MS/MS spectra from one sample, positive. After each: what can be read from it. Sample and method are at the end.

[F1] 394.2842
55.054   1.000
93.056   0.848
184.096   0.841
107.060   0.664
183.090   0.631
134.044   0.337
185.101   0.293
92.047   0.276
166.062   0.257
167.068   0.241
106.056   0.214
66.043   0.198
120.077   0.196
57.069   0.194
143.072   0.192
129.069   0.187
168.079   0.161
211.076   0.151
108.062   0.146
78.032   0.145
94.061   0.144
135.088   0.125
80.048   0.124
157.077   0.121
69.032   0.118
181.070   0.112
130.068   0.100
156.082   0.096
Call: Low-mass fragments fit 57.069 C4H9+, 55.054 C4H7+. Eluted at 2.7 min.

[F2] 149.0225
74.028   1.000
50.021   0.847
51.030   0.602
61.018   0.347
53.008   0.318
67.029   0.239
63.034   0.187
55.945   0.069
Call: Ion formula probably C8H5O3+. Much of the strong signal is not assigned to this ion. Eluted at 2.6 min.

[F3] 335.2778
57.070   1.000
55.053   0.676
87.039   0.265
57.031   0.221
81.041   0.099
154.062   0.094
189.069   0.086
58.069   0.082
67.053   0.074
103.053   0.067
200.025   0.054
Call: Likely formula C18H38O5 ([M+H]+, ion C18H39O5+). Likely class: Organooxygen compounds. This scan alone may not settle the call. Eluted at 2.4 min.
Annotated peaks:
55.053 = C4H7+
57.070 = C4H9+
67.053 = C5H7+
103.053 = C8H7+
Structure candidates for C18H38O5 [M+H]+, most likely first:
0.42 2-[2-[2-(2-decoxyethoxy)ethoxy]ethoxy]ethanol, CCCCCCCCCCOCCOCCOCCOCCO
0.05 2-[2-[2-[2-(3-methylnonoxy)ethoxy]ethoxy]ethoxy]ethanol, CCCCCCC(C)CCOCCOCCOCCOCCO
0.53 something else

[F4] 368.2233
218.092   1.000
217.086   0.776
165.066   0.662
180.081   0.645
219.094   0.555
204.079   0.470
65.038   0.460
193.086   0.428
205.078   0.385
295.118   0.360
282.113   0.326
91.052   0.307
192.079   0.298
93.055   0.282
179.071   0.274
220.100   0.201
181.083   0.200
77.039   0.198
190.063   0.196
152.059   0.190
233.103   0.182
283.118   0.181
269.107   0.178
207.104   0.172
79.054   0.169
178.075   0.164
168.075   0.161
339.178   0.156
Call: Low-mass fragments fit 79.054 C6H7+, 77.039 C6H5+. Eluted at 2.8 min.

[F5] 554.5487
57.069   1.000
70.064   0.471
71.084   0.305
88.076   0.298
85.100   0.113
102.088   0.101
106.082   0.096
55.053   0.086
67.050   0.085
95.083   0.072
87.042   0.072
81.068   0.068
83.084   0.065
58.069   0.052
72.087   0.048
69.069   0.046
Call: Ion formula probably C35H72NO3+. Eluted at 3.3 min.
Annotated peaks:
55.053 = C4H7+
57.069 = C4H9+
69.069 = C5H9+
71.084 = C5H11+
83.084 = C6H11+
85.100 = C6H13+
87.042 = C4H7O2+

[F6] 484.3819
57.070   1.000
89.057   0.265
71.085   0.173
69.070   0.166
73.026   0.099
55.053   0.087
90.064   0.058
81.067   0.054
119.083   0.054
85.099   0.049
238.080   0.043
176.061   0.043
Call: Likely formula C24H50O8 ([M+NH4]+, ion C24H54NO8+). Likely class: Organooxygen compounds. Eluted at 2.4 min.
Annotated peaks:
55.053 = C4H7+
57.070 = C4H9+
69.070 = C5H9+
71.085 = C5H11+
Structure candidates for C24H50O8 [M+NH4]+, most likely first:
0.50 CCCCCCCCCCOCCOCCOCCOCCOCCOCCOCCO
0.05 CC(C)CCCCCCCOCCOCCOCCOCCOCCOCCOCCO
0.04 CCCCCCCCOCCOCCOCCOCCOCCOCCOCCOCC
0.41 something else

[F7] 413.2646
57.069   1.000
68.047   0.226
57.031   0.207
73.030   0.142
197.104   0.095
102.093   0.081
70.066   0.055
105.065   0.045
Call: Ion formula probably C24H38NaO4+. This scan alone may not settle the call. Eluted at 3.1 min.
Annotated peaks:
57.069 = C4H9+
Structure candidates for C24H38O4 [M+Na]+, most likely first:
0.20 Bis(2-ethylhexyl) terephthalate, CCCCC(CC)COC(=O)c1ccc(C(=O)OCC(CC)CCCC)cc1
0.80 something else

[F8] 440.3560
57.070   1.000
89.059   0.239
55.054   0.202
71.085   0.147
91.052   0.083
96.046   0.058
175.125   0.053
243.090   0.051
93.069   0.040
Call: Likely formula C22H46O7 ([M+NH4]+, ion C22H50NO7+). Likely class: Organooxygen compounds. Eluted at 2.4 min.
Annotated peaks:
55.054 = C4H7+
57.070 = C4H9+
71.085 = C5H11+
89.059 = C4H9O2+
93.069 = C7H9+
Structure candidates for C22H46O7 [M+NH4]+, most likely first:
0.50 CCCCCCCCCCOCCOCCOCCOCCOCCOCCO
0.50 something else

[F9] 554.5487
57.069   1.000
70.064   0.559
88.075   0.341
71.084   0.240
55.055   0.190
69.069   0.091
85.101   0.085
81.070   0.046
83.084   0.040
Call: Ion formula probably C35H72NO3+. Eluted at 2.7 min.
Annotated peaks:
55.055 = C4H7+
57.069 = C4H9+
69.069 = C5H9+
81.070 = C6H9+
83.084 = C6H11+
85.101 = C6H13+

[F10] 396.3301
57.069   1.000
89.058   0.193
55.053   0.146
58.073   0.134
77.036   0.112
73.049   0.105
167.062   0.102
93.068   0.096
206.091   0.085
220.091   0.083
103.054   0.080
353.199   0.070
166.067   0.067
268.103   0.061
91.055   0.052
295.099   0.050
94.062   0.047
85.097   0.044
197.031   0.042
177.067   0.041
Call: Likely formula C20H42O6 ([M+NH4]+, ion C20H46NO6+). This scan alone may not settle the call. Eluted at 2.4 min.
Annotated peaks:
55.053 = C4H7+
57.069 = C4H9+
89.058 = C4H9O2+
91.055 = C7H7+
103.054 = C8H7+

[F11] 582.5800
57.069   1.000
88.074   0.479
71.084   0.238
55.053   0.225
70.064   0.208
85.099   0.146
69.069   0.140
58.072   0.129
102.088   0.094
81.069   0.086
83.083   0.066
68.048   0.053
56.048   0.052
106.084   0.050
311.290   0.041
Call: Formula candidates: C37H76NO3+ (score 0.75, explains 69%). If right, neutral C37H75NO3, [M+H]+. If C37H76NO3+: fragment formulas: 88.074 C4H10NO+, 81.069 C6H9+, 71.084 C5H11+, 70.064 C4H8N+, 69.069 C5H9+, 68.048 C4H6N+, 57.069 C4H9+, 56.048 C3H6N+, 55.053 C4H7+. Eluted at 3.2 min.

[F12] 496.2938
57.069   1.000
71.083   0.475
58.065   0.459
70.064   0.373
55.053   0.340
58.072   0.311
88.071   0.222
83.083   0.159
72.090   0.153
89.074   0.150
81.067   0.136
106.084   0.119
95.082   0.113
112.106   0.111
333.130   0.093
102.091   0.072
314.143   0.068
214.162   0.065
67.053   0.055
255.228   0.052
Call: Ion formula probably C28H44NNaO3P+. Another ion of the same compound would help confirm this. Eluted at 3.0 min.
Annotated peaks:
55.053 = C4H7+
57.069 = C4H9+
58.065 = C3H8N+
67.053 = C5H7+
70.064 = C4H8N+

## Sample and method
Species: Antarctic bacteria
Instrument: Agilent QTOF
Medium: ISP4
Title: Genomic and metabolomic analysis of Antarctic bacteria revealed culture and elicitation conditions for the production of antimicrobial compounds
Keywords: Metabolome, Antarctic, Bacteria
